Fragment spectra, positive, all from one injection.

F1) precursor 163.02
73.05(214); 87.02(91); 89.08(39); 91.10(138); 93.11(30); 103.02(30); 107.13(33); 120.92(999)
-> Likely inorganic or metal-containing ion. Estimated probability 0.80. RT = 30.1 min Energy setting: 35.

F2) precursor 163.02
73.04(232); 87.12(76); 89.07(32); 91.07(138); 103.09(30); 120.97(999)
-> Likely inorganic or metal-containing ion. A better scan would help confirm this. Estimated probability 0.78. RT = 30.1 min Energy setting: 35.

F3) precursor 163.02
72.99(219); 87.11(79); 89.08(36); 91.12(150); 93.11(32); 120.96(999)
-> Likely inorganic or metal-containing ion. A better scan would help confirm this. Estimated probability 0.78. RT = 30.1 min Energy setting: 35.

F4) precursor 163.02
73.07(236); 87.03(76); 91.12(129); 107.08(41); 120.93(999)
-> Likely inorganic or metal-containing ion. A better scan would help confirm this. Estimated probability 0.78. RT = 30.2 min Energy setting: 35.

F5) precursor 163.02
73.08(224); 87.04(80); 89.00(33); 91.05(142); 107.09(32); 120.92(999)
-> Likely inorganic or metal-containing ion. A better scan would help confirm this. Estimated probability 0.78. RT = 30.2 min Energy setting: 35.

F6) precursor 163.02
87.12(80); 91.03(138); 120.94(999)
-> Likely inorganic or metal-containing ion. A better scan would help confirm this. Estimated probability 0.78. RT = 30.2 min Energy setting: 35.

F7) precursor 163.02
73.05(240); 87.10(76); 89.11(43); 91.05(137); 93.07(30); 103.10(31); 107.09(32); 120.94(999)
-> Likely inorganic or metal-containing ion. A better scan would help confirm this. Estimated probability 0.78. RT = 30.3 min Energy setting: 35.

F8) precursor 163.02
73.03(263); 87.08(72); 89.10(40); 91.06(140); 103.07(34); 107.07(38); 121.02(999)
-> Likely inorganic or metal-containing ion. A better scan would help confirm this. Estimated probability 0.78. RT = 30.3 min Energy setting: 35.

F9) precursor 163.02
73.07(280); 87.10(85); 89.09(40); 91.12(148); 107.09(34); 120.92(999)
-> Likely inorganic or metal-containing ion. A better scan would help confirm this. Estimated probability 0.78. RT = 30.3 min Energy setting: 35.

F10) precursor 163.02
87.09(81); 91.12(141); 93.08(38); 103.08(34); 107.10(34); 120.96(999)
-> Likely inorganic or metal-containing ion. A better scan would help confirm this. Estimated probability 0.78. RT = 30.4 min Energy setting: 35.

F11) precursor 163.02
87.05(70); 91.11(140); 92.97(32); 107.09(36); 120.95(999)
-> Likely inorganic or metal-containing ion. A better scan would help confirm this. Estimated probability 0.78. RT = 30.4 min Energy setting: 35.

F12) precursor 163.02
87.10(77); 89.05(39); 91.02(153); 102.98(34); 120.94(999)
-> Likely inorganic or metal-containing ion. A better scan would help confirm this. Estimated probability 0.74. RT = 30.4 min Energy setting: 35.

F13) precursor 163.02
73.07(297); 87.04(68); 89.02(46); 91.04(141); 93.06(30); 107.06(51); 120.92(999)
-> Likely inorganic or metal-containing ion. A better scan would help confirm this. Estimated probability 0.78. RT = 30.4 min Energy setting: 35.

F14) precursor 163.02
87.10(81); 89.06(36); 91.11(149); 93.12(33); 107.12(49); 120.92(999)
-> Likely inorganic or metal-containing ion. A better scan would help confirm this. Estimated probability 0.77. RT = 30.5 min Energy setting: 35.

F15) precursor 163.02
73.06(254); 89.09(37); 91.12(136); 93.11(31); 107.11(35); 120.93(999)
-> Likely inorganic or metal-containing ion. A better scan would help confirm this. Estimated probability 0.77. RT = 30.5 min Energy setting: 35.

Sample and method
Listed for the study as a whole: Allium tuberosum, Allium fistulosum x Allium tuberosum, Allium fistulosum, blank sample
Acquired on: LTQ-FT (Thermo Fisher Scientific)
Sample: organism: Allium fistulosum x Allium tuberosum; tissue: leaf; cultivar: Nakamidori
Study: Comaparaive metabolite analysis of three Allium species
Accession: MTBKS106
